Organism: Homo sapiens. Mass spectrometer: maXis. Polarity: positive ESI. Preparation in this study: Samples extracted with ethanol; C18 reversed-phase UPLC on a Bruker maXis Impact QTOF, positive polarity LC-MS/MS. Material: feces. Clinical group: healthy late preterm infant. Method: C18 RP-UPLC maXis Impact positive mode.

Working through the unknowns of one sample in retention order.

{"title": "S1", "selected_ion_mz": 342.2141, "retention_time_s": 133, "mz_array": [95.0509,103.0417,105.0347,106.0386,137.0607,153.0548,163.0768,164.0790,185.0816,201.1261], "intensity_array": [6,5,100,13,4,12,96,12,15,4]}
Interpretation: Not annotated.

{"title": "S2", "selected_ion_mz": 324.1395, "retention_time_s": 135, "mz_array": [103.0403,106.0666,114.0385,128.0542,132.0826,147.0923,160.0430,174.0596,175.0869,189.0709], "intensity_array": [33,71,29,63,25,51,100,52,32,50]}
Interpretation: [M+H]+ of C15H21N3O3S, probably CC1(C)SC(CNC(=O)C(N)c2ccccc2)NC1C(=O)O.
Annotated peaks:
  189.0709 C7H13N2O2S+ from *NCC1NC(C(=O)O)C(C)(C)S1
  175.0869 C10H11N2O+
  174.0596 C7H12NO2S+ from *CC1NC(C(=O)O)C(C)(C)S1
  160.0430 C6H10NO2S+ from *C1NC(C(=O)O)C(C)(C)S1
  147.0923 C9H11N2+
  132.0826 C9H10N+
  128.0542 C6H10NS+
  114.0385 C5H8NS+
  106.0666 C7H8N+ from *C(N)c1ccccc1
  103.0403 C4H7O3+
Ranked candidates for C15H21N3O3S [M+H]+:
  0.77 CC1(C)SC(CNC(=O)C(N)c2ccccc2)NC1C(=O)O
  0.23 something else

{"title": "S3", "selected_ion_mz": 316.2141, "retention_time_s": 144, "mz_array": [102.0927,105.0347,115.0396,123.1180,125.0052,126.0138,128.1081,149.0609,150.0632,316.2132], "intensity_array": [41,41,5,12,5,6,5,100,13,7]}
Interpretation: Likely formula C16H29NO5 ([M+H]+, ion C16H30NO5+). A better scan would help confirm this.
Annotated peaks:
  316.2132 C16H30NO5+ precursor
  149.0609 C9H9O2+
  128.1081 C7H14NO+
  123.1180 C9H15+
  115.0396 C5H7O3+
  105.0347 C7H5O+
  102.0927 C5H12NO+
Ranked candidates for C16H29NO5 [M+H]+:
  0.09 COC(=O)CCC(=O)OCCN1C(C)(C)CC(O)CC1(C)C
  0.03 CC1(C)CC(OC(=O)CCCC(=O)O)CC(C)(C)N1CCO (in silico)
  0.88 something else

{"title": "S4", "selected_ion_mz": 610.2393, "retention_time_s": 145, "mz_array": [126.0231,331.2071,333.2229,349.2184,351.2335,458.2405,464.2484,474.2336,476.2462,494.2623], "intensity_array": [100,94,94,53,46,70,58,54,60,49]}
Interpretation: Likely formula C26H43NO11S2 ([M+H]+, ion C26H44NO11S2+). Another ion of the same compound would help confirm this.
Annotated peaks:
  126.0231 C2H8NO3S+

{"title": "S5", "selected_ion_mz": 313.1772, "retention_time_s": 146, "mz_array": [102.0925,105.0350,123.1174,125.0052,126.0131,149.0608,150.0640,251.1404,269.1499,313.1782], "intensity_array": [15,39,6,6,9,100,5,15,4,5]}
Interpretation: Candidate ion formulas, none certain: C15H25N2O5+ (score 0.60, explains 80%). Top candidate: [M+H]+ of C15H24N2O5. Assuming C15H25N2O5+: assigned ions: 251.1404 C13H19N2O3+, 149.0608 C9H9O2+, 123.1174 C9H15+, 105.0350 C7H5O+, 102.0925 C5H12NO+.

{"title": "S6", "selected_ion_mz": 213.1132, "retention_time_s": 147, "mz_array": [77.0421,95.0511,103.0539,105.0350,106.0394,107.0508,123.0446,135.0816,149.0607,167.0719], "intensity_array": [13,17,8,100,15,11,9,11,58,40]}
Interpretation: Likely formula C11H16O4 ([M+H]+, ion C11H17O4+). A better scan would help confirm this.
Annotated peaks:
  167.0719 C9H11O3+ (C2H6O lost)
  149.0607 C9H9O2+ (C2H8O2 lost)
  135.0816 C9H11O+ (C2H6O3 lost)
  123.0446 C7H7O2+ (C4H10O2 lost)
  107.0508 C7H7O+
  105.0350 C7H5O+
  103.0539 C8H7+
  95.0511 C6H7O+
Ranked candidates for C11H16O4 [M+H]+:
  0.10 4-(3-hydroxypropyl)-2,6-dimethoxyphenol, COc1cc(CCCO)cc(OC)c1O
  0.03 2-[2-hydroxyethoxy(phenyl)methoxy]ethanol, OCCOC(OCCO)c1ccccc1
  0.87 something else

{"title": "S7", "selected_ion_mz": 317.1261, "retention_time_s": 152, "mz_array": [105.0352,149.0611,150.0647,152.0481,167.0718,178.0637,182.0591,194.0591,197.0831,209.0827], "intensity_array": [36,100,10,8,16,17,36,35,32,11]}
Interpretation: Likely formula C14H20O8 ([M+H]+, ion C14H21O8+). A better scan would help confirm this.
Annotated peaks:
  209.0827 C11H13O4+
  197.0831 C10H13O4+
  167.0718 C9H11O3+
  149.0611 C9H9O2+
  105.0352 C7H5O+

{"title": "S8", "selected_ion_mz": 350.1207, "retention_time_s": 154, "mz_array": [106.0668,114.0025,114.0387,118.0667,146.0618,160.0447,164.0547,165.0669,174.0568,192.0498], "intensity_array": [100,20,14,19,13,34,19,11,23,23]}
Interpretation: [M+H]+ of C16H19N3O4S; probably Ampicillin, CC1(C)SC2C(NC(=O)C(N)c3ccccc3)C(=O)N2C1C(=O)O or a near isomer. Likely class: Lactams. A better scan would help confirm this.
Annotated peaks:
  192.0498 C10H10NOS+
  174.0568 C10H8NO2+
  165.0669 C8H9N2O2+
  164.0547 C9H10NS+
  160.0447 C6H10NO2S+
  146.0618 C9H8NO+
  118.0667 C8H8N+
  114.0387 C5H8NS+
  114.0025 C4H4NOS+
  106.0668 C7H8N+
Ranked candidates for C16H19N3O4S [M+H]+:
  0.86 Ampicillin, CC1(C)SC2C(NC(=O)C(N)c3ccccc3)C(=O)N2C1C(=O)O
  0.14 something else

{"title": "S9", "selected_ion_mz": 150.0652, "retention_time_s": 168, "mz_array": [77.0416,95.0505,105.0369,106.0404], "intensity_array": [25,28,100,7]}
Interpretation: Likely formula C7H7N3O ([M+H]+, ion C7H8N3O+). Some main peaks are unassigned, so the spectrum may be mixed.

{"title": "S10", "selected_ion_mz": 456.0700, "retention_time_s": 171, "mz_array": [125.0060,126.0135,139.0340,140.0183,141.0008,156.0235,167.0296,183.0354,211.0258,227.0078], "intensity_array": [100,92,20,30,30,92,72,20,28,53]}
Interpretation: Likely formula C16H17N5O7S2 ([M+H]+, ion C16H18N5O7S2+). Likely class: Lactams. A better scan would help confirm this.
Annotated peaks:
  156.0235 C5H6N3OS+
  141.0008 C6H5O2S+
  126.0135 C4H4N3S+
  125.0060 C6H5OS+
Ranked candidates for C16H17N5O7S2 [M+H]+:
  0.30 cefotaxime, CON=C(C(=O)NC1C(=O)N2C(C(=O)O)=C(COC(C)=O)CSC12)c1csc(=N)[nH]1
  0.06 CON=C(C(=O)NC(OC(C)=O)C1=C(C(=O)O)N2C(=O)CC2SC1)c1csc(N)n1
  0.03 CON=C(C(=O)NC1C(=O)N2C(C(=O)O)=C(COC(C)=O)CSC12)c1cnc(N)s1
  0.03 CON=C(C(=O)NC1C(=O)N2C=C(C(=O)O)C(COC(C)=O)SC12)c1csc(N)n1
  0.58 something else

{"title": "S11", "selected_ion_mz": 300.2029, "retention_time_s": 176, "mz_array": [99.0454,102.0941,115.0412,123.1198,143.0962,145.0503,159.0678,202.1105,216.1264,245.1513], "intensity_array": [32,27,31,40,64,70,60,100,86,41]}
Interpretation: No annotation.

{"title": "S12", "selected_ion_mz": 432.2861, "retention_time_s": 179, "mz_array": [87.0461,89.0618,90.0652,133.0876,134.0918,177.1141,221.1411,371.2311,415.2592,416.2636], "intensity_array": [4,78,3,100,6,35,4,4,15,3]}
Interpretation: [M+NH4]+ of C18H38O10, probably Nonaethylene glycol, OCCOCCOCCOCCOCCOCCOCCOCCOCCO.
Annotated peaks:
  415.2592 C18H39O10+ (NH3 lost)
  221.1411 C10H21O5+ from *CCOCCOCCOCCOCCO
  177.1141 C8H17O4+ from *CCOCCOCCOCCO
  133.0876 C6H13O3+ from *CCOCCOCCO
  89.0618 C4H9O2+ from *CCOCCO
  87.0461 C4H7O2+
Ranked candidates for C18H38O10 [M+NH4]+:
  0.88 Nonaethylene glycol, OCCOCCOCCOCCOCCOCCOCCOCCOCCO
  0.12 something else

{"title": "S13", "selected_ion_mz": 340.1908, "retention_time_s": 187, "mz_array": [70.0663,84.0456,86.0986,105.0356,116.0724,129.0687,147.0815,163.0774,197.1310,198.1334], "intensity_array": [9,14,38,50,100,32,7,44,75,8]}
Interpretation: Likely formula C16H25N3O5 ([M+H]+, ion C16H26N3O5+).
Annotated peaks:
  163.0774 C10H11O2+
  147.0815 C10H11O+
  129.0687 C10H9+
  116.0724 C5H10NO2+
  105.0356 C7H5O+
  86.0986 C5H12N+
  84.0456 C4H6NO+
  70.0663 C4H8N+
Ranked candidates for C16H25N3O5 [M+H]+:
  0.33 CCC(C)C(NC(=O)C1CCC(=O)N1)C(=O)N1CCCC1C(=O)O
  0.09 CC(C)CC(NC(=O)C1CCC(=O)N1)C(=O)N1CCCC1C(=O)O
  0.58 something else

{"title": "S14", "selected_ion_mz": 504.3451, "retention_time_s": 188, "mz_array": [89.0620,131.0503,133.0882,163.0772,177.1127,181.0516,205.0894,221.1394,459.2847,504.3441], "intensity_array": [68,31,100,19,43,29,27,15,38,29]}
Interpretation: Likely formula C22H46O11 ([M+NH4]+, ion C22H50NO11+). A better scan would help confirm this.
Annotated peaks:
  504.3441 C22H50NO11+ precursor
  459.2847 C20H43O11+ (C2H7N lost)
  221.1394 C10H21O5+
  181.0516 C9H9O4+
  177.1127 C8H17O4+
  163.0772 C10H11O2+
  133.0882 C6H13O3+
  131.0503 C9H7O+
  89.0620 C4H9O2+
Ranked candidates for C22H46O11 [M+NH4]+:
  0.45 CCOCCOCCOCCOCCOCCOCCOCCOCCOCCOCCO
  0.55 something else

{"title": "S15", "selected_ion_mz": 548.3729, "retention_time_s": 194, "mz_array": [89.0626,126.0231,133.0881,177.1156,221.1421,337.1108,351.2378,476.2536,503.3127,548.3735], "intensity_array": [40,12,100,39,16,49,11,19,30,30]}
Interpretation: Ion formula probably C24H54NO12+. A better scan would help confirm this.
Annotated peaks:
  503.3127 C22H47O12+ (C2H7N lost)
  133.0881 C6H13O3+

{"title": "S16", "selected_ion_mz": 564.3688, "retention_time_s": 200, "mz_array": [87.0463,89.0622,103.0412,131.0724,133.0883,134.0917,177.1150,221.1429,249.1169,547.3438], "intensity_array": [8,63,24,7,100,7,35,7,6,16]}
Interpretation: Losses from the precursor: NH3 to 547.3438. By mass alone: 87.0463 C4H7O2+.

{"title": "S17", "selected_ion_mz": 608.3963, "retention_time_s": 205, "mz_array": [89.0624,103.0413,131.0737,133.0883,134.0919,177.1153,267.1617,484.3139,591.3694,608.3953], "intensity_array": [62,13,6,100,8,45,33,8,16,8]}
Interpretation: Losses from the precursor: NH3 to 591.3694.

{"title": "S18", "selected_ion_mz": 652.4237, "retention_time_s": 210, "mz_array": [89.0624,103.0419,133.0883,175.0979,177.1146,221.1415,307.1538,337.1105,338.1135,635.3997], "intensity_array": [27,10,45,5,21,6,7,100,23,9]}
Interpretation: Ion formula probably C32H62NO12+. The call may need more than this one scan.

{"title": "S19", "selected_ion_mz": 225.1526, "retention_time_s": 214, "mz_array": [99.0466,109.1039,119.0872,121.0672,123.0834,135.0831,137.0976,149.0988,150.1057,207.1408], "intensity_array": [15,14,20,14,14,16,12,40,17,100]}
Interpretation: Losses from the precursor: H2O to 207.1408.

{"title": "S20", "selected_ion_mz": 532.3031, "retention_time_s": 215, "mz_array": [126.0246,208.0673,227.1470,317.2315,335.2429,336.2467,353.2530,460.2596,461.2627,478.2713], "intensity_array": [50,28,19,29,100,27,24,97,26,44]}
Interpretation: Ion formula probably C26H46NO8S+.

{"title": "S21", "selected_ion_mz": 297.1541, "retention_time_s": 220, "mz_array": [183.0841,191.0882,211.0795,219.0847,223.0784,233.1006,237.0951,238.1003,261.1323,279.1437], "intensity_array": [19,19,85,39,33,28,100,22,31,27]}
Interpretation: Reads as metal adduct ion.

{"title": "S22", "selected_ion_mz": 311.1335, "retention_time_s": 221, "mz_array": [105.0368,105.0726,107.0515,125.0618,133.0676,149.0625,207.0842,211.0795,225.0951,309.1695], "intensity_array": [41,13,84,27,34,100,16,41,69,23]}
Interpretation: Candidate ion formulas, none certain: C16H23O4S+ (score 0.30, explains 89%). By mass alone: 125.0618 C7H9O2+.

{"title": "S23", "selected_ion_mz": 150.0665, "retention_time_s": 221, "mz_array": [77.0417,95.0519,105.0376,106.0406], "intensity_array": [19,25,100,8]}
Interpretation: Likely formula C7H7N3O ([M+H]+, ion C7H8N3O+). Some main peaks are unassigned, so the spectrum may be mixed.

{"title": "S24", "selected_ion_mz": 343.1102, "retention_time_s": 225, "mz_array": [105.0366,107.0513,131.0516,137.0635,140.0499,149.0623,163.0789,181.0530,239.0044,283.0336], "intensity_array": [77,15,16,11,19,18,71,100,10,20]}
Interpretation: Candidate ion formulas, none certain: C18H19N2O3S+ (score 0.10, explains 91%).

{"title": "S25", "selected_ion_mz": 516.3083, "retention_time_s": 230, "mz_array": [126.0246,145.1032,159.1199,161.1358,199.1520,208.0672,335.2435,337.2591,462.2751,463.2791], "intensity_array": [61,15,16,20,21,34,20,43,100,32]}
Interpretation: Ion formula C26H46NO7S+; adduct and structure open.

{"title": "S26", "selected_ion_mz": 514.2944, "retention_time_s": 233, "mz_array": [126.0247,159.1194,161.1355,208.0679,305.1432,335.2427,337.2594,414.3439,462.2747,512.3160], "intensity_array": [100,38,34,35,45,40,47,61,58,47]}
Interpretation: Not annotated.

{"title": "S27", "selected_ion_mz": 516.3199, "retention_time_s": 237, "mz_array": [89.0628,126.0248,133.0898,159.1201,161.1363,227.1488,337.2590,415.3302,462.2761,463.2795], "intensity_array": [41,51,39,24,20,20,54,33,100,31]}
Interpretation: Ion formula probably C26H46NO9+. A better scan would help confirm this.

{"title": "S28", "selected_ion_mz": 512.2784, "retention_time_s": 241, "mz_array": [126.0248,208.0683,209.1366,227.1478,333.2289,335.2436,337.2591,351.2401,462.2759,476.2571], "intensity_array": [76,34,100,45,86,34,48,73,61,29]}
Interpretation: Losses from the precursor: 2 H2O to 476.2571.

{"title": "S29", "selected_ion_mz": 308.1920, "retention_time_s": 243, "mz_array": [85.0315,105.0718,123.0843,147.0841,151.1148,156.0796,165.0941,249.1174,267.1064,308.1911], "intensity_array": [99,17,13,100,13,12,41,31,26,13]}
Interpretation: Losses from the precursor: C3H9N to 249.1174.

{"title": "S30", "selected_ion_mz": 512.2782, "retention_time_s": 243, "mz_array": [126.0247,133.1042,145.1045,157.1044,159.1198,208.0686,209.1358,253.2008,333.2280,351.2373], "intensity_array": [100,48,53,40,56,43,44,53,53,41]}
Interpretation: Not annotated.

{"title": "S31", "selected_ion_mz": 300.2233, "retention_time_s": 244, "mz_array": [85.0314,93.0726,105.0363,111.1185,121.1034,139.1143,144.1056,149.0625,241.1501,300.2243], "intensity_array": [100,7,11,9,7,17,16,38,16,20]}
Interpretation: Losses from the precursor: C3H9N to 241.1501. By mass alone: 121.1034 C9H13+, 111.1185 C8H15+.

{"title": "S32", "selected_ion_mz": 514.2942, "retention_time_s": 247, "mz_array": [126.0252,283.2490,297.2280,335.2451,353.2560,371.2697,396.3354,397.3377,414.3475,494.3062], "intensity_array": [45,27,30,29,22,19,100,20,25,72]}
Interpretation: Not annotated.

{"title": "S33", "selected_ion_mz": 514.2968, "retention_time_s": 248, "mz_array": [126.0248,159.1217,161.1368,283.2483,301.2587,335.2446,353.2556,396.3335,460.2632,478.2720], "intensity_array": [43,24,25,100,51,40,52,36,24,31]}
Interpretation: Candidate ion formulas, none certain: C25H44N3O6S+ (score 0.15, explains 96%). Losses from the precursor: 2 H2O to 478.2720, 3 H2O to 460.2632.

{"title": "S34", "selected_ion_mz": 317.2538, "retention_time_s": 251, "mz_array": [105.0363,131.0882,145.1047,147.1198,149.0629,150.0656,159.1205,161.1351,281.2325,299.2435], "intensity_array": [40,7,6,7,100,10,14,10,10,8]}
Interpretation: Candidate ion formulas, none certain: C18H37O2S+ (score 0.71, explains 88%). Top candidate: [M+H]+ of C18H36O2S. Assuming C18H37O2S+: peaks explained: 299.2435 C18H35OS+, 281.2325 C18H33S+, 161.1351 C9H21S+, 159.1205 C9H19S+, 149.0629 C6H13O2S+, 147.1198 C8H19S+, 145.1047 C8H17S+, 131.0882 C7H15S+, 105.0363 C4H9OS+. Losses from the precursor: 2 H2O to 281.2325.
